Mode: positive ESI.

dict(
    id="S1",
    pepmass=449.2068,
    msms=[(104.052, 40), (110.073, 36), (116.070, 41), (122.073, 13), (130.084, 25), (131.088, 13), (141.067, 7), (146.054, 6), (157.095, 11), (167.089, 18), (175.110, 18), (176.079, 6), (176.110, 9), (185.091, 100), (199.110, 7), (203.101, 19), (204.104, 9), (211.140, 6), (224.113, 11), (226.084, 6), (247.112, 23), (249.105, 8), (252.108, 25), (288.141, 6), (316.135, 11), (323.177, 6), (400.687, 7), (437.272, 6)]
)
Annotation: C18H33N4O7S+; most likely C18H32N4O7S as [M+H]+. No structure assigned. (p = 0.75). Eluted at 127 s.
Peaks:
m/z 104.052 C4H10NS+
m/z 116.070 C5H10NO2+
m/z 122.073 C3H12N3S+
m/z 131.088 C7H15S+
m/z 146.054 C4H8N3O3+
m/z 167.089 C10H15S+
m/z 176.110 C8H18NOS+
m/z 185.091 C8H13N2O3+
m/z 199.110 C14H15O+
m/z 203.101 C8H15N2O4+
m/z 211.140 C6H19N4O4+
m/z 224.113 C8H18NO6+
m/z 247.112 C15H19OS+
m/z 252.108 C9H18NO7+
m/z 316.135 C14H22NO7+
m/z 323.177 C17H27N2O2S+
Chance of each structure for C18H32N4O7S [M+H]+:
CSCCC(NC(=O)C(NC(=O)C(N)C(C)O)C(C)O)C(=O)N1CCCC1C(=O)O (44%)
none of these (56%)

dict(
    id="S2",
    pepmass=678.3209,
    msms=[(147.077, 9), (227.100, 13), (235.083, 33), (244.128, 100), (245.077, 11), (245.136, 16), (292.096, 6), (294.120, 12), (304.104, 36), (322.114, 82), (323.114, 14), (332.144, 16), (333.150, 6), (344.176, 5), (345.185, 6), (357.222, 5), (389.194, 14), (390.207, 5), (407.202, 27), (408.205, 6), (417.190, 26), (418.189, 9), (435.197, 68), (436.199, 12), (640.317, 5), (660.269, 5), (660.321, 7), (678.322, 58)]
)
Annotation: Ion formula probably C29H44N9O10+. (p = 0.61). Eluted at 120 s.

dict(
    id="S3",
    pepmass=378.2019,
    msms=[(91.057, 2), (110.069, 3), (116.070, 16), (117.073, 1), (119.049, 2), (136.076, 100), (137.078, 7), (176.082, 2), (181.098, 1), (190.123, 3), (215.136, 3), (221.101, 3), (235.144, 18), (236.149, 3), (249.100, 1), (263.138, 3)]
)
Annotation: Likely Tyr-Val-Pro, CC(C)C(NC(=O)C(N)Cc1ccc(O)cc1)C(=O)N1CCCC1C(=O)O or a close isomer (C19H27N3O5, [M+H]+). (p = 0.79). Eluted at 118 s.
Peaks:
m/z 116.070 C5H10NO2+
m/z 136.076 C8H10NO+
m/z 235.144 C13H19N2O2+
Chance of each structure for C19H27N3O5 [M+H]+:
Tyr-Val-Pro, CC(C)C(NC(=O)C(N)Cc1ccc(O)cc1)C(=O)N1CCCC1C(=O)O (79%)
none of these (21%)

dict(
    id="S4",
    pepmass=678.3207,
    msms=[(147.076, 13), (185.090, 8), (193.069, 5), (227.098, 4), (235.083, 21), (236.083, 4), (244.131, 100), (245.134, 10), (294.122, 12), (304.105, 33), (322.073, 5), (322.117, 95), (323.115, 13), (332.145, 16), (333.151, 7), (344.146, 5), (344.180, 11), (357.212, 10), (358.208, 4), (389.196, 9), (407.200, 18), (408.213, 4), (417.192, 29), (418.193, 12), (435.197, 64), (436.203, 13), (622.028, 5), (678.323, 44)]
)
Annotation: Ion formula probably C29H44N9O10+. (p = 0.61). Eluted at 118 s.
Peaks:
m/z 147.076 C5H11N2O3+
m/z 185.090 C8H13N2O3+
m/z 193.069 C7H13O6+
m/z 678.323 C29H44N9O10+ (precursor)

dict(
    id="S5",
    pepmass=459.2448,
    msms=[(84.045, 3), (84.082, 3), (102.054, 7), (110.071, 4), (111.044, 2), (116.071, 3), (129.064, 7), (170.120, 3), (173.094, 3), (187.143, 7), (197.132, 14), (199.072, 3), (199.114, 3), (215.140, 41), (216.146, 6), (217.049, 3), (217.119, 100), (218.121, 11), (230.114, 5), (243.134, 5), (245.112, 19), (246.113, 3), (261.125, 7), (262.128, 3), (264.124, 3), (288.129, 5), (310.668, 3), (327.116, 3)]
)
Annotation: C20H35N4O8+; most likely C20H34N4O8 as [M+H]+. No structure assigned. A better scan would help confirm this. (p = 0.92). Eluted at 102 s.
Peaks:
m/z 102.054 C4H8NO2+
m/z 110.071 C5H8N3+
m/z 129.064 C5H9N2O2+
m/z 187.143 C9H19N2O2+
m/z 197.132 C15H17+
m/z 217.119 C9H17N2O4+
m/z 230.114 C9H16N3O4+
m/z 243.134 C11H19N2O4+
m/z 245.112 C10H17N2O5+
Chance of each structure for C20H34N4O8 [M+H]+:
CCC(C)C(NC(=O)C(N)CCC(=O)O)C(=O)N1CCCC1C(=O)NC(C(=O)O)C(C)O (in silico) (8%)
CC(C)CC(NC(=O)C(N)CCC(=O)O)C(=O)N1CCCC1C(=O)NC(C(=O)O)C(C)O (in silico) (5%)
none of these (87%)

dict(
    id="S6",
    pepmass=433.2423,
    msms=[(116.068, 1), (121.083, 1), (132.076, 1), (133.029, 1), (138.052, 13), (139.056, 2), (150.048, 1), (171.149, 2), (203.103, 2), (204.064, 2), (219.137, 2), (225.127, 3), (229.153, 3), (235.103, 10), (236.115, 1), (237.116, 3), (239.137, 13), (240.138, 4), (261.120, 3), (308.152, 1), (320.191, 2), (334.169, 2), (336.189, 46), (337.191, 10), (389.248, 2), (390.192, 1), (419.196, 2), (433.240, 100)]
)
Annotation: [M+Na]+ of C20H34N4O5; a weak lead is CC(C)C(N)C(=O)NC(C(=O)N1CCCC1C(=O)N1CCCC1C(=O)O)C(C)C or something close to it. (p = 0.60). Eluted at 116 s.
Peaks:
m/z 171.149 C9H19N2O+
m/z 225.127 C16H17O+
m/z 320.191 C15H27N3NaO3+
m/z 433.240 C20H34N4NaO5+ (precursor)
Chance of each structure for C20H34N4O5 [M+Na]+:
CC(C)C(N)C(=O)NC(C(=O)N1CCCC1C(=O)N1CCCC1C(=O)O)C(C)C (60%)
none of these (40%)

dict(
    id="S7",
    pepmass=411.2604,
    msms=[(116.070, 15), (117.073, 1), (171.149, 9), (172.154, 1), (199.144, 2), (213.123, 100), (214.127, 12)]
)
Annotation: Likely CC(C)C(N)C(=O)NC(C(=O)N1CCCC1C(=O)N1CCCC1C(=O)O)C(C)C or a close isomer (C20H34N4O5, [M+H]+). Class: Polypeptides. (p = 0.78). Eluted at 108 s.
Peaks:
m/z 116.070 C5H10NO2+
m/z 171.149 C9H19N2O+
m/z 213.123 C10H17N2O3+
Chance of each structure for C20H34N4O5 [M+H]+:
CC(C)C(N)C(=O)NC(C(=O)N1CCCC1C(=O)N1CCCC1C(=O)O)C(C)C (78%)
none of these (22%)

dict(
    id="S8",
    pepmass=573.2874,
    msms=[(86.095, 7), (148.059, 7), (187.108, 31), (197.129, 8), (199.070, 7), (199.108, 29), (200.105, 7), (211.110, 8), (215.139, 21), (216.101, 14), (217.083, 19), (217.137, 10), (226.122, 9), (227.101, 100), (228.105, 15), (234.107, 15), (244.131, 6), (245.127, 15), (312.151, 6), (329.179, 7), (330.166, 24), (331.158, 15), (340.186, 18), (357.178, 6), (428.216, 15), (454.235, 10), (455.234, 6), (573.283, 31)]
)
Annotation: C24H41N6O10+; most likely C24H40N6O10 as [M+H]+. No structure assigned. (p = 0.89). Eluted at 104 s.
Peaks:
m/z 86.095 C5H12N+
m/z 148.059 C5H10NO4+
m/z 187.108 C8H15N2O3+
m/z 197.129 C10H17N2O2+
m/z 199.108 C9H15N2O3+
m/z 200.105 C13H14NO+
m/z 211.110 C15H15O+
m/z 215.139 C10H19N2O3+
m/z 216.101 C13H14NO2+
m/z 226.122 C15H16NO+
m/z 234.107 C8H16N3O5+
m/z 244.131 C15H18NO2+
m/z 245.127 C14H17N2O2+
m/z 312.151 C9H22N5O7+
m/z 357.178 C15H25N4O6+
m/z 428.216 C23H30N3O5+
m/z 454.235 C18H36N3O10+
m/z 573.283 C24H41N6O10+ (precursor)

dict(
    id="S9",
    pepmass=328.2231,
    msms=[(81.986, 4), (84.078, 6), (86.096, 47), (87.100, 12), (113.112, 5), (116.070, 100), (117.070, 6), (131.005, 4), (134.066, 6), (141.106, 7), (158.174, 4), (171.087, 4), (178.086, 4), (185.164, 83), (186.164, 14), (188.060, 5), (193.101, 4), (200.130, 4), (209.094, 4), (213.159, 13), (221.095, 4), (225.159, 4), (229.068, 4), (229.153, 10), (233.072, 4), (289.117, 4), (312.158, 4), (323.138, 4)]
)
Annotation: C16H30N3O4+; most likely C16H29N3O4 as [M+H]+. No structure assigned. (p = 0.95). Eluted at 128 s.
Peaks:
m/z 86.096 C5H12N+
m/z 116.070 C5H10NO2+
m/z 117.070 C9H9+
m/z 185.164 C10H21N2O+
m/z 213.159 C11H21N2O2+
m/z 229.153 C11H21N2O3+
Chance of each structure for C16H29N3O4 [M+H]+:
Val-Leu-Pro, CC(C)CC(NC(=O)C(N)C(C)C)C(=O)N1CCCC1C(=O)O (25%)
Val-Ile-Pro, CCC(C)C(NC(=O)C(N)C(C)C)C(=O)N1CCCC1C(=O)O (10%)
none of these (65%)

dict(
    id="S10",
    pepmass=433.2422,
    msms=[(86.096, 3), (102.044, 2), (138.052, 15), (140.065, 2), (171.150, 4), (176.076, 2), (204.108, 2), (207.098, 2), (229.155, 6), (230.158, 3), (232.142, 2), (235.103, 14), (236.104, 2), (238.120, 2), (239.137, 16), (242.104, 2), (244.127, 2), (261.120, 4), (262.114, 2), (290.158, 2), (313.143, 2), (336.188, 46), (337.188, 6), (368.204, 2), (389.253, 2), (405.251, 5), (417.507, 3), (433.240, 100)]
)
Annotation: [M+Na]+ of C20H34N4O5; a weak lead is CC(C)C(N)C(=O)NC(C(=O)N1CCCC1C(=O)N1CCCC1C(=O)O)C(C)C or something close to it. (p = 0.62). Eluted at 117 s.
Peaks:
m/z 86.096 C5H12N+
m/z 171.150 C9H19N2O+
m/z 262.114 C11H17N3NaO3+
m/z 433.240 C20H34N4NaO5+ (precursor)
Chance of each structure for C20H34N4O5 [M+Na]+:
CC(C)C(N)C(=O)NC(C(=O)N1CCCC1C(=O)N1CCCC1C(=O)O)C(C)C (62%)
none of these (38%)

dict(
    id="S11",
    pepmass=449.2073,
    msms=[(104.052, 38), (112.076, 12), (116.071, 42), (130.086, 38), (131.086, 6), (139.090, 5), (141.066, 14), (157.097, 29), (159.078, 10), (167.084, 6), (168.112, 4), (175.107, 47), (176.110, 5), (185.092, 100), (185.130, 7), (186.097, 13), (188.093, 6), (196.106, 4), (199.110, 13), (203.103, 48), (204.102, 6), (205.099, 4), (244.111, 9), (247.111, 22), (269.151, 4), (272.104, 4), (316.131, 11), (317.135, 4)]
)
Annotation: [M+H]+ of C18H32N4O7S; a weak lead is CSCCC(NC(=O)C(NC(=O)C(N)C(C)O)C(C)O)C(=O)N1CCCC1C(=O)O or something close to it. Class: Carboxylic acids and derivatives. (p = 0.59). Eluted at 116 s.
Peaks:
m/z 104.052 C4H10NS+
m/z 112.076 C6H10NO+
m/z 116.071 C5H10NO2+
m/z 130.086 C6H12NO2+
m/z 131.086 C10H11+
m/z 141.066 C6H9N2O2+
m/z 157.097 C7H13N2O2+
m/z 168.112 C8H14N3O+
m/z 175.107 C7H15N2O3+
m/z 185.092 C8H13N2O3+
m/z 185.130 C14H17+
m/z 196.106 C9H14N3O2+
m/z 199.110 C14H15O+
m/z 204.102 C12H14NO2+
m/z 247.111 C10H19N2O3S+
m/z 269.151 C10H25N2O4S+
m/z 272.104 C11H18N3O3S+
m/z 316.131 C13H22N3O4S+
Chance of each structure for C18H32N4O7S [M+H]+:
CSCCC(NC(=O)C(NC(=O)C(N)C(C)O)C(C)O)C(=O)N1CCCC1C(=O)O (59%)
none of these (41%)

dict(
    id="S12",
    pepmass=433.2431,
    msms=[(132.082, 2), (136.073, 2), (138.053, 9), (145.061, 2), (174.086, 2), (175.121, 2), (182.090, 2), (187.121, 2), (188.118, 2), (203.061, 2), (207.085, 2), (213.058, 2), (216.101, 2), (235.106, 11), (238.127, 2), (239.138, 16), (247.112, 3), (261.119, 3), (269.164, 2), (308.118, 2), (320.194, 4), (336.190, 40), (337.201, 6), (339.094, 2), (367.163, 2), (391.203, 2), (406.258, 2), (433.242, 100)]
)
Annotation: [M+Na]+ of C20H34N4O5; a weak lead is CC(C)C(N)C(=O)NC(C(=O)N1CCCC1C(=O)N1CCCC1C(=O)O)C(C)C or something close to it. A better scan would help confirm this. (p = 0.60). Eluted at 111 s.
Peaks:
m/z 136.073 C6H11NNaO+
m/z 174.086 C6H12N3O3+
m/z 188.118 C11H14N3+
m/z 203.061 C5H12N2NaO5+
m/z 213.058 C5H10N4NaO4+
m/z 216.101 C13H14NO2+
m/z 269.164 C17H21N2O+
m/z 308.118 C12H19N3NaO5+
m/z 433.242 C20H34N4NaO5+ (precursor)
Chance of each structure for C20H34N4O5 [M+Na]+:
CC(C)C(N)C(=O)NC(C(=O)N1CCCC1C(=O)N1CCCC1C(=O)O)C(C)C (60%)
none of these (40%)

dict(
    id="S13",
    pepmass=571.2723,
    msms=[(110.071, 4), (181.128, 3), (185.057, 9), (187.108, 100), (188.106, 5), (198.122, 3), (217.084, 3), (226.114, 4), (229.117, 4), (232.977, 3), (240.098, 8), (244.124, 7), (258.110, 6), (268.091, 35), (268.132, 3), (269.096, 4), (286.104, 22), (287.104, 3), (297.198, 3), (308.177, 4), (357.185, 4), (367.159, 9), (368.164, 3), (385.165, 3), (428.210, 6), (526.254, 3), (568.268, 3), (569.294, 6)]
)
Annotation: C24H39N6O10+; most likely C24H38N6O10 as [M+H]+. No structure assigned. (p = 0.78). Eluted at 125 s.
Peaks:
m/z 110.071 C5H8N3+
m/z 185.057 C8H5N6+
m/z 187.108 C8H15N2O3+
m/z 188.106 C12H14NO+
m/z 226.114 C5H16N5O5+
m/z 244.124 C5H18N5O6+
m/z 258.110 C15H16NO3+
m/z 268.091 C11H14N3O5+
m/z 428.210 C18H30N5O7+

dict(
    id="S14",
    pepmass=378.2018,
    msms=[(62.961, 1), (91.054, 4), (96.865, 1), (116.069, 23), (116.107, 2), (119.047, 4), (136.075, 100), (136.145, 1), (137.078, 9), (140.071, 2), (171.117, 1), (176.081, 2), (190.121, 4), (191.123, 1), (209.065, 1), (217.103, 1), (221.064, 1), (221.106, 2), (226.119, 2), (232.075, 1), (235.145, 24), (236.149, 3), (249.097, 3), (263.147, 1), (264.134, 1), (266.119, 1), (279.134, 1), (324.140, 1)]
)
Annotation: Likely Tyr-Val-Pro, CC(C)C(NC(=O)C(N)Cc1ccc(O)cc1)C(=O)N1CCCC1C(=O)O or a close isomer (C19H27N3O5, [M+H]+). (p = 0.78). Eluted at 117 s.
Peaks:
m/z 91.054 C7H7+
m/z 116.069 C5H10NO2+
m/z 136.075 C8H10NO+
m/z 190.121 C12H16NO+
Chance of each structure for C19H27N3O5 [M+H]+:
Tyr-Val-Pro, CC(C)C(NC(=O)C(N)Cc1ccc(O)cc1)C(=O)N1CCCC1C(=O)O (78%)
none of these (22%)

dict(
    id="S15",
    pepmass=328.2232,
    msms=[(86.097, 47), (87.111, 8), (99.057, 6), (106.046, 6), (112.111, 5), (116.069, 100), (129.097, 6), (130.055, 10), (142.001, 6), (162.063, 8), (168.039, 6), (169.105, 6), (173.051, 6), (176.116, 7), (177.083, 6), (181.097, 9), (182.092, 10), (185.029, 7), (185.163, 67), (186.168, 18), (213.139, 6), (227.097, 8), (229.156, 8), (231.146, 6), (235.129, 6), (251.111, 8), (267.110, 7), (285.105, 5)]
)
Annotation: C16H30N3O4+; most likely C16H29N3O4 as [M+H]+. No structure assigned. (p = 0.84). Eluted at 126 s.
Peaks:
m/z 86.097 C5H12N+
m/z 112.111 C7H14N+
m/z 116.069 C5H10NO2+
m/z 168.039 C6H6N3O3+
m/z 176.116 C10H14N3+
m/z 181.097 C9H13N2O2+
m/z 182.092 C8H12N3O2+
m/z 185.163 C10H21N2O+
m/z 213.139 C14H17N2+
Chance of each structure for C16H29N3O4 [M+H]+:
Ile-Val-Pro, CCC(C)C(N)C(=O)NC(C(=O)N1CCCC1C(=O)O)C(C)C (18%)
Val-Leu-Pro, CC(C)CC(NC(=O)C(N)C(C)C)C(=O)N1CCCC1C(=O)O (13%)
Val-Ile-Pro, CCC(C)C(NC(=O)C(N)C(C)C)C(=O)N1CCCC1C(=O)O (12%)
Leu-Val-Pro, CC(C)CC(N)C(=O)NC(C(=O)N1CCCC1C(=O)O)C(C)C (10%)
none of these (47%)

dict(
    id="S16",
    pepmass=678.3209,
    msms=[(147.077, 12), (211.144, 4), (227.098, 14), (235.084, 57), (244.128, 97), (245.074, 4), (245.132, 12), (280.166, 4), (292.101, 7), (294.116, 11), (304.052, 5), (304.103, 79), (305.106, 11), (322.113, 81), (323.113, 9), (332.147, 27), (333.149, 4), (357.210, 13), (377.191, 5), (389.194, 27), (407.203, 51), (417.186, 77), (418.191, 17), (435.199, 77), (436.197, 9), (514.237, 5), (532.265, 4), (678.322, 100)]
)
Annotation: Ion formula probably C29H44N9O10+. (p = 0.61). Eluted at 110 s.
Peaks:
m/z 211.144 C11H19N2O2+
m/z 678.322 C29H44N9O10+ (precursor)

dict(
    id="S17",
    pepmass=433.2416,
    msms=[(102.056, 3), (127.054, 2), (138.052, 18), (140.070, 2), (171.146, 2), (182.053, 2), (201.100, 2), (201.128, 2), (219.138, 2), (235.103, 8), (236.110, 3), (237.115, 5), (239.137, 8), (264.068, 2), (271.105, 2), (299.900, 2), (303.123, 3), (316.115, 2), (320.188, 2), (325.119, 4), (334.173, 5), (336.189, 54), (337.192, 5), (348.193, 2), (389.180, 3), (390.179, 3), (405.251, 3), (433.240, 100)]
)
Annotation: [M+Na]+ of C20H34N4O5; a weak lead is CC(C)C(N)C(=O)NC(C(=O)N1CCCC1C(=O)N1CCCC1C(=O)O)C(C)C or something close to it. A better scan would help confirm this. (p = 0.61). Eluted at 109 s.
Peaks:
m/z 138.052 C5H9NNaO2+
m/z 140.070 C7H10NO2+
m/z 182.053 C5H9N3NaO3+
m/z 348.193 C18H26N3O4+
m/z 389.180 C17H26N4NaO5+
m/z 433.240 C20H34N4NaO5+ (precursor)
Chance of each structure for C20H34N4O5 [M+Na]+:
CC(C)C(N)C(=O)NC(C(=O)N1CCCC1C(=O)N1CCCC1C(=O)O)C(C)C (61%)
none of these (39%)

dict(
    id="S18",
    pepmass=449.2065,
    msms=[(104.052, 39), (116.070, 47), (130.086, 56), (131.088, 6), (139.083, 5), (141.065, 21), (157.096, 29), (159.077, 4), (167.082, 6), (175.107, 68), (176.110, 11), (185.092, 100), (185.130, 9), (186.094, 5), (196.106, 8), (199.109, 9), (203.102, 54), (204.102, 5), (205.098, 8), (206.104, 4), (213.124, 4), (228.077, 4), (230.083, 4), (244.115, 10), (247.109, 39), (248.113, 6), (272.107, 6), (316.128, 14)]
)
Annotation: [M+H]+ of C18H32N4O7S; a weak lead is CSCCC(NC(=O)C(NC(=O)C(N)C(C)O)C(C)O)C(=O)N1CCCC1C(=O)O or something close to it. Class: Carboxylic acids and derivatives. (p = 0.59). Eluted at 115 s.
Peaks:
m/z 104.052 C4H10NS+
m/z 116.070 C5H10NO2+
m/z 130.086 C6H12NO2+
m/z 141.065 C6H9N2O2+
m/z 157.096 C7H13N2O2+
m/z 167.082 C8H11N2O2+
m/z 175.107 C7H15N2O3+
m/z 185.092 C8H13N2O3+
m/z 185.130 C14H17+
m/z 196.106 C9H14N3O2+
m/z 203.102 C8H15N2O4+
m/z 204.102 C12H14NO2+
m/z 205.098 C11H13N2O2+
m/z 247.109 C10H19N2O3S+
m/z 316.128 C16H18N3O4+
Chance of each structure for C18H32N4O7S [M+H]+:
CSCCC(NC(=O)C(NC(=O)C(N)C(C)O)C(C)O)C(=O)N1CCCC1C(=O)O (59%)
none of these (41%)

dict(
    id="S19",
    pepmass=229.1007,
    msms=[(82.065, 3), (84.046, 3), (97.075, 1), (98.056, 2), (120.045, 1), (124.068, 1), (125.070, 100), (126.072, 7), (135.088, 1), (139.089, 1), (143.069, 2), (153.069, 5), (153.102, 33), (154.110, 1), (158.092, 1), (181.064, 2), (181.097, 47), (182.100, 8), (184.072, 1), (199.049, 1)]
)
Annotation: [M+H]+ of C10H16N2O2S; a weak lead is cyclo(methionylpropyl), CSCCC1NC(=O)C2CCCN2C1=O or something close to it. (p = 0.57). Eluted at 131 s.
Peaks:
m/z 125.070 C6H9N2O+
m/z 153.069 C4H13N2O2S+
m/z 153.102 C8H13N2O+
m/z 181.097 C9H13N2O2+
Chance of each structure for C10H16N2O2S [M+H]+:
cyclo(methionylpropyl), CSCCC1NC(=O)C2CCCN2C1=O (57%)
none of these (43%)

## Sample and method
Organism or sample type: Staphylococcus aureus
MS platform: impact
Time: 1.0 h
Strain: TCH1516
Method: positive polarity, MS2
Medium: RPMI + 10% LB
Data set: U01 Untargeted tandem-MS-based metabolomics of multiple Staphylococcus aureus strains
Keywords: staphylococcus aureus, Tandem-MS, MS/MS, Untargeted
